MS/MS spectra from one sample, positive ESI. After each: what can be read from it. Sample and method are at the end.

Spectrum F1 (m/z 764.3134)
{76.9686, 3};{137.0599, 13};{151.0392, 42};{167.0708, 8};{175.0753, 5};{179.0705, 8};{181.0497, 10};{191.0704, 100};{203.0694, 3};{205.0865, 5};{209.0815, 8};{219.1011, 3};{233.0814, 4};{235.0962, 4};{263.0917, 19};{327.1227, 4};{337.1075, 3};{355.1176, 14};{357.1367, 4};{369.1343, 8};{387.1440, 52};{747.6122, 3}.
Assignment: Tentatively COc1cc(C2OC(c3cc(OC)c(OC(CO)C(O)c4ccc(OC5OC(CO)C(O)C(O)C5O)c(OC)c4)c(OC)c3)C3COCC23)ccc1O or a related isomer (C37H46O16, [M+NH4]+). Likely class: Lignan glycosides. Elutes at 298 s.
Assigned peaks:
  137.0599 C8H9O2+
  151.0392 C8H7O3+
  167.0708 C9H11O3+
  175.0753 C11H11O2+
  179.0705 C10H11O3+
  181.0497 C9H9O4+
  191.0704 C11H11O3+
  205.0865 C12H13O3+
  209.0815 C11H13O4+
  233.0814 C13H13O4+
  235.0962 C13H15O4+
  263.0917 C14H15O5+
  327.1227 C19H19O5+
  355.1176 C20H19O6+
  369.1343 C21H21O6+
  387.1440 C21H23O7+

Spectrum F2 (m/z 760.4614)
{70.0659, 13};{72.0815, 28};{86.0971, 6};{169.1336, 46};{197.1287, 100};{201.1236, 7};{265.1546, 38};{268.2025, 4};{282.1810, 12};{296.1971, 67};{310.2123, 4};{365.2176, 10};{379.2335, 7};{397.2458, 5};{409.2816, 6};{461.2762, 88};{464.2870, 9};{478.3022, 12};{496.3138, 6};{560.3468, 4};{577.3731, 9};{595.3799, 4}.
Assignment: Small ions: 169.1336 C9H17N2O+, 86.0971 C5H12N+. Elutes at 299 s.

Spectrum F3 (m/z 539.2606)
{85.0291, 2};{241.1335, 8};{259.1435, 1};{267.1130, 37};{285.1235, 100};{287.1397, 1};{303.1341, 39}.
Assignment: Ranked ion formulas (unconfirmed): C26H39N2O10+ (score 0.74, explains 96%). Assuming C26H39N2O10+: fragment formulas: 303.1341 C16H19N2O4+, 285.1235 C16H17N2O3+, 267.1130 C16H15N2O2+, 241.1335 C15H17N2O+. Elutes at 308 s.

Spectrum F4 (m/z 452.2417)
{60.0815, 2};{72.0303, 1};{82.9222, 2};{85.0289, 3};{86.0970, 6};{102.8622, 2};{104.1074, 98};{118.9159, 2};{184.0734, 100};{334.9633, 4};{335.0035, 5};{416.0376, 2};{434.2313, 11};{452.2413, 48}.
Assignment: C20H39NO8P+; most likely C20H38NO8P as [M+H]+. No structure assigned. Likely class: Glycerophospholipids. Elutes at 318 s.
Assigned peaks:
  86.0970 C5H12N+
  104.1074 C5H14NO+
  184.0734 C5H15NO4P+
  434.2313 C20H37NO7P+ loss of H2O
  452.2413 C20H39NO8P+ (precursor)

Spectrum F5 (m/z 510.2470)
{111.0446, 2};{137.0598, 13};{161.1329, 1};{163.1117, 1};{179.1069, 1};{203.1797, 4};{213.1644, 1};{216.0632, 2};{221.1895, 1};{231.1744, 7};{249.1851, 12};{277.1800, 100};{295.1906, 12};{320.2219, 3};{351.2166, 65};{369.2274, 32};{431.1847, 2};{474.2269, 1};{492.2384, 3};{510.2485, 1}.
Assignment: Ranked ion formulas (unconfirmed): C27H37NNaO7+ (score 0.73, explains 95%). The first would be C27H37NO7 as [M+Na]+. Assuming C27H37NNaO7+: peaks explained: 369.2274 C20H33O6+, 351.2166 C20H31O5+, 295.1906 C17H27O4+, 277.1800 C17H25O3+, 249.1851 C16H25O2+, 231.1744 C16H23O+, 137.0598 C8H9O2+. Elutes at 327 s.

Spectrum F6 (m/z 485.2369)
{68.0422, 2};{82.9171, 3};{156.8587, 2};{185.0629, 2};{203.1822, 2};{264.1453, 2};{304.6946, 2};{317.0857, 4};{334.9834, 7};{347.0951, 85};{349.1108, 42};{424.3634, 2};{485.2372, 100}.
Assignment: C22H38NaO10+; most likely C22H38O10 as [M+Na]+. No structure assigned. A better scan would help confirm this. Elutes at 336 s.
Assigned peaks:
  317.0857 C11H18NaO9+ loss of C11H20O
  347.0951 C12H20NaO10+ loss of C10H18
  349.1108 C12H22NaO10+ loss of C10H16
  485.2372 C22H38NaO10+ (precursor)
Structure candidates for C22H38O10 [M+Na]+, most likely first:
  Linalool-3-Rutinoside, C=CC(C)(CCC=C(C)C)OC1OC(COC2OC(C)C(O)C(O)C2O)C(O)C(O)C1O (24%)
  C=CC(C)(CCC=C(C)C)OC1OC(CO)C(O)C(OC2OC(C)C(O)C(O)C2O)C1O (5%)
  C=CC(C)(CCC=C(C)C)OC1OC(CO)C(O)C(O)C1OC1OC(C)C(O)C(O)C1O (3%)
  other (68%)

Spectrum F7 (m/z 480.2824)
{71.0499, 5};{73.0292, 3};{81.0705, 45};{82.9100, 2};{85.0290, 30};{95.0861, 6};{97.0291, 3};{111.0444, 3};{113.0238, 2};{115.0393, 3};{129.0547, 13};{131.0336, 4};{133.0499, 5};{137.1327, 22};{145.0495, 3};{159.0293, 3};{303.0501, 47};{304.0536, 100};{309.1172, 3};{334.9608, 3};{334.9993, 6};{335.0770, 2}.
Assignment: Best ion formula, uncertain: C22H42NO10+. A better scan would help confirm this. Much of the strong signal is not assigned to this ion. Elutes at 336 s.

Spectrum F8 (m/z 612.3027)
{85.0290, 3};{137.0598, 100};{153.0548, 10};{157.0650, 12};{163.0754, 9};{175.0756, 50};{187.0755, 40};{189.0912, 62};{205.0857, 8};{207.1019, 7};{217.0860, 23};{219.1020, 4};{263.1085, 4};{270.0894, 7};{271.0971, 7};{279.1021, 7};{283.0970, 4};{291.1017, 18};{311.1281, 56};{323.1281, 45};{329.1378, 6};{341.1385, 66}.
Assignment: C30H46NO12+; most likely C30H42O12 as [M+NH4]+. No structure assigned. Elutes at 337 s.
Assigned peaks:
  137.0598 C8H9O2+
  153.0548 C8H9O3+
  157.0650 C11H9O+
  163.0754 C10H11O2+
  175.0756 C11H11O2+
  187.0755 C12H11O2+
  189.0912 C12H13O2+
  205.0857 C12H13O3+
  207.1019 C12H15O3+
  217.0860 C13H13O3+
  219.1020 C13H15O3+
  271.0971 C16H15O4+
  279.1021 C18H15O3+
  283.0970 C17H15O4+
  291.1017 C19H15O3+
  311.1281 C19H19O4+
  323.1281 C20H19O4+
  329.1378 C19H21O5+
Structure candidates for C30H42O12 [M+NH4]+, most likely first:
  CCCCOC(c1ccc(O)c(OC)c1)C1COC(c2ccc(O)c(OC)c2)C1COC1OC(CO)C(O)C(O)C1O (34%)
  CCCCOC(c1ccc(O)c(OC)c1)C1COC(c2ccc(OC3OC(CO)C(O)C(O)C3O)c(OC)c2)C1CO (in silico) (5%)
  other (61%)

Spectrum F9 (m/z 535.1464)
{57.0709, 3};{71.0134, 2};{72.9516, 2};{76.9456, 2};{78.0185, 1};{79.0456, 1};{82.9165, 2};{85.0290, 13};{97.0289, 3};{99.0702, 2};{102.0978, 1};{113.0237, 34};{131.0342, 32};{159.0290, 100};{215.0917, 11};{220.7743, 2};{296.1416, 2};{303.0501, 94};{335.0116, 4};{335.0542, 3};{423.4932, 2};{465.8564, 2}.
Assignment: Tentatively Parthenosin, CCCCOC(=O)C1OC(Oc2c(-c3ccc(O)c(O)c3)oc3cc(O)cc(O)c3c2=O)C(O)C(O)C1O or a related isomer (C25H26O13, [M+H]+). Likely class: Flavonoids. Elutes at 345 s.
Assigned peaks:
  85.0290 C4H5O2+
  113.0237 C5H5O3+
  131.0342 C5H7O4+
  159.0290 C6H7O5+
  215.0917 C10H15O5+
  303.0501 C15H11O7+
Structure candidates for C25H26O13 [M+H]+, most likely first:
  Parthenosin, CCCCOC(=O)C1OC(Oc2c(-c3ccc(O)c(O)c3)oc3cc(O)cc(O)c3c2=O)C(O)C(O)C1O (67%)
  CCCCOC1OC(C(=O)Oc2c(-c3ccc(O)c(O)c3)oc3cc(O)cc(O)c3c2=O)C(O)C(O)C1O (6%)
  other (27%)

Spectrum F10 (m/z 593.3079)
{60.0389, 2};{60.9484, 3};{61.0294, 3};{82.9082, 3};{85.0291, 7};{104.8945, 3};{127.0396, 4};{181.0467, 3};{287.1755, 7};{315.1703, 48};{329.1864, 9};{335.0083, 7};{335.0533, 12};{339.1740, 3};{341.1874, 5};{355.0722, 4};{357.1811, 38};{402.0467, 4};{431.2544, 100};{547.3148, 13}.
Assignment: Losses from the precursor: C6H10O5 to 431.2544. Small ions: 85.0291 C4H5O2+. Elutes at 347 s.

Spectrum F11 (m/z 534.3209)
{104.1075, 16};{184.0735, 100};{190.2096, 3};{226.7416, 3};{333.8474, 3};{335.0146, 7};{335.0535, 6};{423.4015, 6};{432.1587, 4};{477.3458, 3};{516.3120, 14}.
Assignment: Likely the lipid PC 18:2 (C26H48NO8P, [M+H]+). Elutes at 387 s.
Assigned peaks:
  104.1075 C5H14NO+
  184.0735 C5H15NO4P+

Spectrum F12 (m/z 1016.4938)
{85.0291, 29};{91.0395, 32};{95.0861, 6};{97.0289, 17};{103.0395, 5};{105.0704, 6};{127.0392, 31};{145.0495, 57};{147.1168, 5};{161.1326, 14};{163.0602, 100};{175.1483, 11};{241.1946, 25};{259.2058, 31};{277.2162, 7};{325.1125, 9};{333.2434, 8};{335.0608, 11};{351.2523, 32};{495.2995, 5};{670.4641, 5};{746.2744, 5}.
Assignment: Small ions: 163.0602 C6H11O5+, 161.1326 C12H17+, 127.0392 C6H7O3+, 105.0704 C8H9+, 103.0395 C4H7O3+, 97.0289 C5H5O2+, 95.0861 C7H11+, 91.0395 C3H7O3+, 85.0291 C4H5O2+. Possible markers: 163.0602 (hexose oxonium). Elutes at 403 s.

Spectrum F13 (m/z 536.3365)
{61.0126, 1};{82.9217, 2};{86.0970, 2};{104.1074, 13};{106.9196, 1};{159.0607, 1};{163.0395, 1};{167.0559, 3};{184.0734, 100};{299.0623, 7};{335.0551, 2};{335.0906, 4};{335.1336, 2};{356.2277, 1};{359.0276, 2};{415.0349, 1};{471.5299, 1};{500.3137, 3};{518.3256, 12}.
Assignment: Tentatively the lipid LPC 18:2;O (C26H50NO8P, [M+H]+). Elutes at 409 s.
Assigned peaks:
  104.1074 C5H14NO+
  184.0734 C5H15NO4P+
  518.3256 C26H49NO7P+ loss of H2O

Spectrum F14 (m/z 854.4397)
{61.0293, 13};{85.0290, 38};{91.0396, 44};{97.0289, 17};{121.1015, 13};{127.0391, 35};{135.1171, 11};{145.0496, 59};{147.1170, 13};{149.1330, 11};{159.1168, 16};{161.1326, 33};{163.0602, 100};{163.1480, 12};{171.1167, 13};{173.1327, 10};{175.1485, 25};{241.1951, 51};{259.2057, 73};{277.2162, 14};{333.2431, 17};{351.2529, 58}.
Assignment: Small ions: 173.1327 C13H17+, 171.1167 C13H15+, 163.1480 C12H19+, 163.0602 C6H11O5+, 161.1326 C12H17+, 159.1168 C12H15+, 149.1330 C11H17+, 147.1170 C11H15+, 145.0496 C6H9O4+, 135.1171 C10H15+, 127.0391 C6H7O3+, 121.1015 C9H13+, 97.0289 C5H5O2+, 91.0396 C3H7O3+, 85.0290 C4H5O2+. Possible markers: 163.0602 (hexose oxonium). Elutes at 416 s.

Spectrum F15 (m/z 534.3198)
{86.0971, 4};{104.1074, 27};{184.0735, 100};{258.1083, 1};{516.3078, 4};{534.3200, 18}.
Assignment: Likely the lipid PC 18:2 (C26H48NO8P, [M+H]+). Elutes at 417 s.
Assigned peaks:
  104.1074 C5H14NO+
  184.0735 C5H15NO4P+
  534.3200 C26H49NO8P+ (precursor)

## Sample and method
Organism or sample type: Anemone
Instrument: Orbitrap Fusion
Material: leaf
Setting: botanical garden, adult live plants
Title: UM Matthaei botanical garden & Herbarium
Keywords: Plant peptides
